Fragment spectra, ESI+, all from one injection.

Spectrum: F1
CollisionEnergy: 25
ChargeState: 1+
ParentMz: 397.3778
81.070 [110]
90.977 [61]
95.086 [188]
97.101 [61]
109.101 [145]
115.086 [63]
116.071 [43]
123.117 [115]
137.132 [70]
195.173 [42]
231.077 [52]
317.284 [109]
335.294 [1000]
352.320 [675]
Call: Ion formula probably C24H49N2O2+. This ion alone may not settle the call. Retention 2.1 min.
Peak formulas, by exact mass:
- 81.070 C6H9+
- 95.086 C7H11+
- 97.101 C7H13+
- 109.101 C8H13+
- 115.086 C5H11N2O+
- 116.071 C5H10NO2+
- 123.117 C9H15+
- 137.132 C10H17+
- 352.320 C22H42NO2+ loss of C2H7N

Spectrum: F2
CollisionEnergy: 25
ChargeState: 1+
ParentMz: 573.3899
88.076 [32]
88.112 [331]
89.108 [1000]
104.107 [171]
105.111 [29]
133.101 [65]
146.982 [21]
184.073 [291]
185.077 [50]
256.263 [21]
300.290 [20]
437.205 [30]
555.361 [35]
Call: Low-mass fragments fit 133.101 C10H13+, 104.107 C5H14NO+, 89.108 C4H13N2+, 88.112 C5H14N+. Tentative formulas, best first: C33H53N2O6+ (score 0.12, explains 82%). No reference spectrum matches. Retention 1.9 min.

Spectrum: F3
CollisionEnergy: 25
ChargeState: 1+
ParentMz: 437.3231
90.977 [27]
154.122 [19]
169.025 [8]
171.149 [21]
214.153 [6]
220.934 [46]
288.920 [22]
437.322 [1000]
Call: Low-mass fragments fit 171.149 C9H19N2O+, 154.122 C9H16NO+. Formula: undetermined. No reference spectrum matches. Retention 3.5 min.

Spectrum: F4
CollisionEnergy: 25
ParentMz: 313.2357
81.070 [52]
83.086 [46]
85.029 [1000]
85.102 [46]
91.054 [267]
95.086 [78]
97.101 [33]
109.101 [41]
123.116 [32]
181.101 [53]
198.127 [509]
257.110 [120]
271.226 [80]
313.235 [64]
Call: Low-mass fragments fit 95.086 C7H11+, 91.054 C7H7+, 85.029 C4H5O2+, 81.070 C6H9+. Formula: undetermined. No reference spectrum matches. Retention 1.4 min.

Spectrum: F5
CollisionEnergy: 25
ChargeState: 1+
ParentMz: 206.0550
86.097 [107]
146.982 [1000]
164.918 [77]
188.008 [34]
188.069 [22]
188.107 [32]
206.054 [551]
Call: Losses from the precursor: C3H9N to 146.982. Formula: undetermined. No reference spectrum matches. Retention 3.4 min.

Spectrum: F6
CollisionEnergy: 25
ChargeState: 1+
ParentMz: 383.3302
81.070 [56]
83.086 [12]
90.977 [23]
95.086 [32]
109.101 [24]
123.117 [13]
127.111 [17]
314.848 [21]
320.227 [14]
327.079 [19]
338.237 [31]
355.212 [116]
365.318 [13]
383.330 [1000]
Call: Ion formula probably C27H43O+. Retention 2.9 min.

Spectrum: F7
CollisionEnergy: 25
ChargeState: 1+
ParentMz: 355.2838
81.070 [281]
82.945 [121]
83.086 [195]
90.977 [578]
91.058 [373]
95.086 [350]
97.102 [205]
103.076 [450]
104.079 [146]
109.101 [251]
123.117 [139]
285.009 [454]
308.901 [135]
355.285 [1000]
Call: Ion formula probably C21H39O4+. This spectrum alone may not be enough to confirm it. Retention 3.6 min.
Peak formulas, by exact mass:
- 81.070 C6H9+
- 83.086 C6H11+
- 95.086 C7H11+
- 97.102 C7H13+
- 103.076 C5H11O2+
- 109.101 C8H13+
- 123.117 C9H15+
- 355.285 precursor

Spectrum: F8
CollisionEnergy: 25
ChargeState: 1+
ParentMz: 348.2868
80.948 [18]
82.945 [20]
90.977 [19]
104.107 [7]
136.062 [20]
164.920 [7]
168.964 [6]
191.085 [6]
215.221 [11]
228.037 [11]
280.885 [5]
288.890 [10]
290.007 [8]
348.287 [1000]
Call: Ion formula C20H39NNaO2+; adduct and structure open. This ion alone may not settle the call. Retention 2.7 min.

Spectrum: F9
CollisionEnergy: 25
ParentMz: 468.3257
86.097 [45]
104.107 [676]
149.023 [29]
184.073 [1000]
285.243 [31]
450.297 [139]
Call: Ion formula probably C23H51NO4PS+. The spectrum may be mixed. Retention 1.4 min.
Peak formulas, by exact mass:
- 86.097 C5H12N+
- 104.107 C5H14NO+
- 184.073 C5H15NO4P+
Ranked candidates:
- CCCCCCCCCCCCCCCCSCCOP(=O)([O-])OCC[N+](C)(C)C as [M+H]+ (18%)
- CCCCCCCCCCCCCCCSCCCOP(=O)(O)OCC[N+](C)(C)C as [M+H]+ (6%)
- other (76%)

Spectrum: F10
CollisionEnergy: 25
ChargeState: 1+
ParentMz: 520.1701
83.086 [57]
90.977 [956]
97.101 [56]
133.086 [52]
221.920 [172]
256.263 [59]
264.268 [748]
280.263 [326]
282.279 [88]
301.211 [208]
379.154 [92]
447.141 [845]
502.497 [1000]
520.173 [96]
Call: Low-mass fragments fit 133.086 C6H13O3+, 97.101 C7H13+, 83.086 C6H11+. Formula: undetermined. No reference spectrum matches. Retention 3.1 min.

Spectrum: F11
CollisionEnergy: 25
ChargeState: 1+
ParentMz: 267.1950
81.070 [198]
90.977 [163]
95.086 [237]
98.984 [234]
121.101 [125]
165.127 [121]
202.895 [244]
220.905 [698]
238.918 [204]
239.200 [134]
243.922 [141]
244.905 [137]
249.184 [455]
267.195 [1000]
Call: Ion formula C16H27O3+; adduct and structure open. Retention 2.4 min.
Peak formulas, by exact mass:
- 81.070 C6H9+
- 95.086 C7H11+
- 121.101 C9H13+
- 165.127 C11H17O+
- 239.200 C15H27O2+ loss of CO
- 249.184 C16H25O2+ loss of H2O
- 267.195 precursor

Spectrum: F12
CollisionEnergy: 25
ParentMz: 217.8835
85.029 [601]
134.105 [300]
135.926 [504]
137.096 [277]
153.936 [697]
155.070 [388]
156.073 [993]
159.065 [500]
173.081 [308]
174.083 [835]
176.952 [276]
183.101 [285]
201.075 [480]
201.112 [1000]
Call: Formula: undetermined. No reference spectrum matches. Retention 1.8 min.

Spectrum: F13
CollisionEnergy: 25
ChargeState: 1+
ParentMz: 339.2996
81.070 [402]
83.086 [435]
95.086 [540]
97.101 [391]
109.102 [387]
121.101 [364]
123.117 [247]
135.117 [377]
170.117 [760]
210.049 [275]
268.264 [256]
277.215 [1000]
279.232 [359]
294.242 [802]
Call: Ion formula probably C20H39N2O2+. This ion alone may not settle the call. The spectrum may be mixed. Retention 1.3 min.
Peak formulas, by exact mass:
- 81.070 C6H9+
- 83.086 C6H11+
- 95.086 C7H11+
- 97.101 C7H13+
- 109.102 C8H13+
- 121.101 C9H13+
- 123.117 C9H15+
- 135.117 C10H15+
- 170.117 C9H16NO2+
- 268.264 C17H34NO+ loss of C3H5NO
- 279.232 C18H31O2+ loss of C2H8N2

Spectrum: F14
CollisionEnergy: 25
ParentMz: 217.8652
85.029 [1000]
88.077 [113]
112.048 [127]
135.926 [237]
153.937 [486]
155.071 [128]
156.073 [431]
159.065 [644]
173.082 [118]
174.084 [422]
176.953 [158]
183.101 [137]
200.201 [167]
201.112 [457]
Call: Formula: undetermined. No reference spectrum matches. Retention 1.4 min.

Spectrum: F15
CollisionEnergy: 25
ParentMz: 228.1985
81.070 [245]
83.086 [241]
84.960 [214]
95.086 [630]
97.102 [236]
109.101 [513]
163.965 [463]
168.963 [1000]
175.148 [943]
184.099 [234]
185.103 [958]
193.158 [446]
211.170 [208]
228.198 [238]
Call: Formula: undetermined. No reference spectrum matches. Retention 1.4 min.

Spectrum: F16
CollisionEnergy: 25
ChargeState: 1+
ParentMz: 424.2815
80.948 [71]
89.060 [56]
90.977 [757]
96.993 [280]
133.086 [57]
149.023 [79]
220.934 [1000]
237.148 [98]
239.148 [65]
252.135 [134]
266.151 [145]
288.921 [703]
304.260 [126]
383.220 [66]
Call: Low-mass fragments fit 149.023 C8H5O3+, 133.086 C6H13O3+, 89.060 C4H9O2+. Formula: undetermined. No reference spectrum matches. Retention 3.2 min.

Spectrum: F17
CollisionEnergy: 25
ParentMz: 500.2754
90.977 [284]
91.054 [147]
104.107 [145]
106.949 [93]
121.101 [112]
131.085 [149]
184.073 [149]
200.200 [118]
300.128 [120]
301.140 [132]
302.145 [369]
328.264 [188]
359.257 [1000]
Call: Ion formula probably C25H43NO7P+. Retention 1.4 min.
Peak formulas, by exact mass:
- 91.054 C7H7+
- 104.107 C5H14NO+
- 121.101 C9H13+
- 131.085 C10H11+
- 184.073 C5H15NO4P+
- 200.200 C12H26NO+
- 328.264 C22H34NO+
- 359.257 C23H35O3+

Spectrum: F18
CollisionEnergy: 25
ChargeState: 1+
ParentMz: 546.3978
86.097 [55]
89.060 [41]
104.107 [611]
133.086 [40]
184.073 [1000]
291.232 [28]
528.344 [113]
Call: Low-mass fragments fit 104.107 C5H14NO+, 86.097 C5H12N+. Formula: undetermined. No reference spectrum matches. The spectrum may be mixed. Retention 1.7 min.

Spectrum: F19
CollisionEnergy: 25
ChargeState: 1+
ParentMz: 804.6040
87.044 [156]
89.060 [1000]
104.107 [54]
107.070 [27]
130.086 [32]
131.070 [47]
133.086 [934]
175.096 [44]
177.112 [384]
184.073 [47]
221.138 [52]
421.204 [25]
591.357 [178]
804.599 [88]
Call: Ion formula probably C40H86NO14+. Retention 2.2 min.
Peak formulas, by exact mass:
- 87.044 C4H7O2+
- 89.060 C4H9O2+
- 131.070 C6H11O3+
- 133.086 C6H13O3+
- 175.096 C8H15O4+
- 177.112 C8H17O4+
- 221.138 C10H21O5+
- 804.599 precursor
Ranked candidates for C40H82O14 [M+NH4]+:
- CCCCCCCCCCCCCCOCCOCCOCCOCCOCCOCCOCCOCCOCCOCCOCCOCCOCCO (42%)
- other (58%)

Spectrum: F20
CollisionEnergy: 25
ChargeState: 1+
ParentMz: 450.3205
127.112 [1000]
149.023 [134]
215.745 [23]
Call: Ion formula C26H44NO5+; adduct and structure open. Retention 2.1 min.
Peak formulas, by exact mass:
- 127.112 C8H15O+
- 149.023 C8H5O3+

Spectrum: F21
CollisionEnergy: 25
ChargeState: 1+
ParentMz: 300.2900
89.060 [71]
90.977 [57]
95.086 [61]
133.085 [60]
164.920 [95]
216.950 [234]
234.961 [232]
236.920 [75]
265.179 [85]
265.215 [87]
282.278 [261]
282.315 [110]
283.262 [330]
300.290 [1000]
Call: Ion formula C18H38NO2+; adduct and structure open. The spectrum may be mixed. Retention 2.5 min.

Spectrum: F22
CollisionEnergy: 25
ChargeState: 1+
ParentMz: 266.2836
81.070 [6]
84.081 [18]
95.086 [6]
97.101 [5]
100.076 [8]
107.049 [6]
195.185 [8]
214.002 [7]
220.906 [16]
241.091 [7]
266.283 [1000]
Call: Ion formula C18H36N+; adduct and structure open. Possibly formed in the source. Retention 2.2 min.

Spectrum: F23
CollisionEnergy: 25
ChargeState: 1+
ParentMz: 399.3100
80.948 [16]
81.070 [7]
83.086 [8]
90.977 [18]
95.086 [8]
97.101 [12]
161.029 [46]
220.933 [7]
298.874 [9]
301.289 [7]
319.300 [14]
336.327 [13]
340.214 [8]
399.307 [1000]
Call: Low-mass fragments fit 97.101 C7H13+, 95.086 C7H11+, 83.086 C6H11+, 81.070 C6H9+. Formula: undetermined. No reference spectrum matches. Retention 2.8 min.

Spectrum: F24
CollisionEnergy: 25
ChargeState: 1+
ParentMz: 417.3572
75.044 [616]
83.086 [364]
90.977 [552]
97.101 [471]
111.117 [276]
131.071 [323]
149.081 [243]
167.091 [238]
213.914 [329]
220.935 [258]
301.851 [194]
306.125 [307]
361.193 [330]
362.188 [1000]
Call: Low-mass fragments fit 149.081 C6H13O4+, 131.071 C6H11O3+, 111.117 C8H15+, 97.101 C7H13+, 83.086 C6H11+, 75.044 C3H7O2+. Formula: undetermined. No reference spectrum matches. Retention 3.6 min.

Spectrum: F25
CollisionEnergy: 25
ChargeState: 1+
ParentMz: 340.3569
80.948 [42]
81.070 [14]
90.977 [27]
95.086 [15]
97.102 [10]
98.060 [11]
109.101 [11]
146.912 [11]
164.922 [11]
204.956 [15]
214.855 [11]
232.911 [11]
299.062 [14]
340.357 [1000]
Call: Ion formula probably C22H46NO+. This ion alone may not settle the call. Retention 2.6 min.

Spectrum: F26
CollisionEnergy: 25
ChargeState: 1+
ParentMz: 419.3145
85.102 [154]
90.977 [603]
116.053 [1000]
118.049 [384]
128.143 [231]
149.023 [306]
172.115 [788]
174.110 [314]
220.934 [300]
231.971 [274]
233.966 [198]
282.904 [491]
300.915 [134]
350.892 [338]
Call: Low-mass fragments fit 149.023 C8H5O3+, 128.143 C8H18N+, 85.102 C6H13+. Formula: undetermined. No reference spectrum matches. The spectrum may be mixed. Retention 2.6 min.

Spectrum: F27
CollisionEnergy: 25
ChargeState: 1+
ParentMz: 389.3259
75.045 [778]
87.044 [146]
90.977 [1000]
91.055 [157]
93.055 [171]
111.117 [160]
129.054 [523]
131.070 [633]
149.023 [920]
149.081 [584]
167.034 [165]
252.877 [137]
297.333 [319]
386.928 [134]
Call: Low-mass fragments fit 149.081 C6H13O4+, 131.070 C6H11O3+, 129.054 C6H9O3+, 111.117 C8H15+, 93.055 C3H9O3+, 91.055 C7H7+, 87.044 C4H7O2+. Formula: undetermined. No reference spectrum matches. Retention 3.3 min.

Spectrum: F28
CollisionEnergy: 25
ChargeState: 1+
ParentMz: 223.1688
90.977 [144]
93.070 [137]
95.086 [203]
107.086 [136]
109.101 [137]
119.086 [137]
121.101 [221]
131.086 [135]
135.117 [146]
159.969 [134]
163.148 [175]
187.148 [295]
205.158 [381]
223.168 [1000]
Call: Losses from the precursor: H2O to 205.158, 2 H2O to 187.148, C2H4O2 to 163.148. Tentative formulas, best first: C14H23O2+ (score 0.90, explains 65%). Assuming C14H23O2+: assigned ions: 205.158 C14H21O+, 187.148 C14H19+, 163.148 C12H19+, 135.117 C10H15+, 121.101 C9H13+, 119.086 C9H11+, 109.101 C8H13+, 107.086 C8H11+, 95.086 C7H11+, 93.070 C7H9+. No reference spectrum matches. Retention 3.5 min.

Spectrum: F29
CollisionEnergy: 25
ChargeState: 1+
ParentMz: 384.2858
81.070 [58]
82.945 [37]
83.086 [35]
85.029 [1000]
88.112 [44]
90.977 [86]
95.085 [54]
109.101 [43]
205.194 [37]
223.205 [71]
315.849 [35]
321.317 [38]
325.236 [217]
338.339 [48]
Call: Low-mass fragments fit 95.085 C7H11+, 85.029 C4H5O2+, 81.070 C6H9+. Formula: undetermined. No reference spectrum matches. Retention 1.3 min.

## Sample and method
Organism: Homo sapiens
MS platform: ABI Sciex 6600 TripleTOF
Study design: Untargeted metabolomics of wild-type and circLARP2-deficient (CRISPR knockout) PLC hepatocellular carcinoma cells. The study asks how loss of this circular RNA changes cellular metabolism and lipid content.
Material: Cultured cells
Strain: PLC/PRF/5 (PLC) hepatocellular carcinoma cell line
Genotype: circLARP2 knockout
Sample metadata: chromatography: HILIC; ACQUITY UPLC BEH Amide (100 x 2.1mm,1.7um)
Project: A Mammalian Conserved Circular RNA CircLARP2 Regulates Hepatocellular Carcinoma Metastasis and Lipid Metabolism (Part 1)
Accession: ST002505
